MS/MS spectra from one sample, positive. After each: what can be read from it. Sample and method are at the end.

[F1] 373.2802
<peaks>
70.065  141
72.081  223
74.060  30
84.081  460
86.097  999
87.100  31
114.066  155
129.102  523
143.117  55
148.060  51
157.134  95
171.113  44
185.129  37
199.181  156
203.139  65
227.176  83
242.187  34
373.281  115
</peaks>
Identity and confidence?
Tentatively Ile-Lys-Leu, CCC(C)C(N)C(=O)NC(CCCCN)C(=O)NC(CC(C)C)C(=O)O or a related isomer (C18H36N4O4, [M+H]+). Class: Polypeptides. Confidence 0.52. Retention time: 112 s.
Peak formulas, by exact mass: 70.065 C4H8N+; 72.081 C4H10N+; 84.081 C5H10N+; 86.097 C5H12N+; 114.066 C4H8N3O+; 129.102 C6H13N2O+; 148.060 C5H10NO4+; 157.134 C8H17N2O+; 171.113 C8H15N2O2+; 199.181 C11H23N2O+ (C7H14N2O3 lost); 203.139 C9H19N2O3+ (C9H18N2O lost); 227.176 C12H23N2O2+ (C6H14N2O2 lost); 373.281 precursor

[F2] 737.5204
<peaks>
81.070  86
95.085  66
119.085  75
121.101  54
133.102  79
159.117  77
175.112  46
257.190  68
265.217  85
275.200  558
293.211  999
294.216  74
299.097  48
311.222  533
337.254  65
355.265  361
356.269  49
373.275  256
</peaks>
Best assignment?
Candidate ion formulas, none certain: C42H73O10+, score 0.75; C41H74N2O7P+, score 0.09. If right, neutral C42H72O10, [M+H]+. If C42H73O10+: main product ions: 373.275 C24H37O3+, 355.265 C24H35O2+, 337.254 C24H33O+, 311.222 C18H31O4+, 299.097 C10H19O10+, 293.211 C18H29O3+, 275.200 C18H27O2+, 265.217 C17H29O2+, 257.190 C18H25O+, 175.112 C12H15O+, 159.117 C12H15+, 133.102 C10H13+, 121.101 C9H13+, 119.085 C9H11+, 95.085 C7H11+, 81.070 C6H9+. Retention time: 388 s.

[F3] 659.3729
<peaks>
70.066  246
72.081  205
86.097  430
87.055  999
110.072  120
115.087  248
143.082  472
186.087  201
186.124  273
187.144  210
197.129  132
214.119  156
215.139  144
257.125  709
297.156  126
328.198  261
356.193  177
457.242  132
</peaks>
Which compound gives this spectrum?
By mass alone: 143.082 C6H11N2O2+, 115.087 C5H11N2O+, 87.055 C3H7N2O+, 86.097 C5H12N+, 72.081 C4H10N+, 70.066 C4H8N+. Commonly read as 86.097 (leucine or isoleucine immonium), 70.066 (proline immonium), though other structures fit. Retention time: 147 s.

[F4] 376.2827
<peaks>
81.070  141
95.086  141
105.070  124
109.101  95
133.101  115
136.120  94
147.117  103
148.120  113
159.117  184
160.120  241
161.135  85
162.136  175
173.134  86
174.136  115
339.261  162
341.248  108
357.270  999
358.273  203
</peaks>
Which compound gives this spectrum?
Tentative composition C23H38NO3+. Much of the strong signal is not assigned to this ion. Retention time: 275 s.

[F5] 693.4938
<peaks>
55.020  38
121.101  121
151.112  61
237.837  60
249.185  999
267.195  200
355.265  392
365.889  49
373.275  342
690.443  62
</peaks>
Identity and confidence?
Candidate ion formulas, none certain: C40H69O9+, score 0.74. If right, neutral C40H68O9, [M+H]+. If C40H69O9+: peaks explained: 373.275 C24H37O3+, 355.265 C24H35O2+, 267.195 C16H27O3+, 249.185 C16H25O2+, 151.112 C10H15O+, 121.101 C9H13+. Retention time: 403 s.

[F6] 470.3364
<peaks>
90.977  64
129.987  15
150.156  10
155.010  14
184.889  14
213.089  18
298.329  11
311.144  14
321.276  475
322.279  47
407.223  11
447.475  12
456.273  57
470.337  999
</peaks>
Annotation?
Candidate ion formulas, none certain: C24H50NNaO4P+, score 0.10. Retention time: 450 s.

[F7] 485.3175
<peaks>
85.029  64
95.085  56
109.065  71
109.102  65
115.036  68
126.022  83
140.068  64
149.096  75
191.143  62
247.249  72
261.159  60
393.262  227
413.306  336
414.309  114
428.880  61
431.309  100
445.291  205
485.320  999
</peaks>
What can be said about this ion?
By mass alone: 109.102 C8H13+, 95.085 C7H11+, 85.029 C4H5O2+. Retention time: 315 s.

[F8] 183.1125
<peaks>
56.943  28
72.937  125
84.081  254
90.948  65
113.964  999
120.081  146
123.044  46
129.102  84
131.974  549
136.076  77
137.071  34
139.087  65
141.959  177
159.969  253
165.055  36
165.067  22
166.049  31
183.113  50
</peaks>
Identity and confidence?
The ion is C9H15N2O2+. A better scan would help confirm this. Much of the strong signal is not assigned to this ion. Retention time: 32 s.

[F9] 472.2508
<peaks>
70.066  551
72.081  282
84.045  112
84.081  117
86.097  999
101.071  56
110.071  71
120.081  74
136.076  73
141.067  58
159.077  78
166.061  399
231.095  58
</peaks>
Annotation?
By mass alone: 136.076 C8H10NO+, 120.081 C8H10N+, 110.071 C5H8N3+, 101.071 C4H9N2O+, 86.097 C5H12N+, 84.081 C5H10N+, 84.045 C4H6NO+, 72.081 C4H10N+, 70.066 C4H8N+. Commonly read as 86.097 (leucine or isoleucine immonium), 70.066 (proline immonium), though other structures fit. Retention time: 113 s.

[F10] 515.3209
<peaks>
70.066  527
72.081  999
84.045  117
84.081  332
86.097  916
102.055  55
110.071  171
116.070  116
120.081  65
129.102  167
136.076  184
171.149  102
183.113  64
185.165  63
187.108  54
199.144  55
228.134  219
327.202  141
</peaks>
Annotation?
By mass alone: 120.081 C8H10N+, 116.070 C5H10NO2+, 102.055 C4H8NO2+, 86.097 C5H12N+, 84.081 C5H10N+, 84.045 C4H6NO+, 72.081 C4H10N+, 70.066 C4H8N+. Commonly read as 86.097 (leucine or isoleucine immonium), 84.081 (lysine or pipecolate immonium), 70.066 (proline immonium), though other structures fit. Retention time: 143 s.

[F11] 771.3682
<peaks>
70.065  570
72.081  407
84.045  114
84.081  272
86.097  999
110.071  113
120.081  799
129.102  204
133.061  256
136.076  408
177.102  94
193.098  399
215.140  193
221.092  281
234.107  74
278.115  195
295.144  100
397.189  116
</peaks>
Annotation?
By mass alone: 120.081 C8H10N+, 110.071 C5H8N3+, 86.097 C5H12N+, 84.081 C5H10N+, 84.045 C4H6NO+, 72.081 C4H10N+, 70.065 C4H8N+. Commonly read as 120.081 (phenylalanine immonium), 86.097 (leucine or isoleucine immonium), 84.081 (lysine or pipecolate immonium), though other structures fit. Retention time: 181 s.
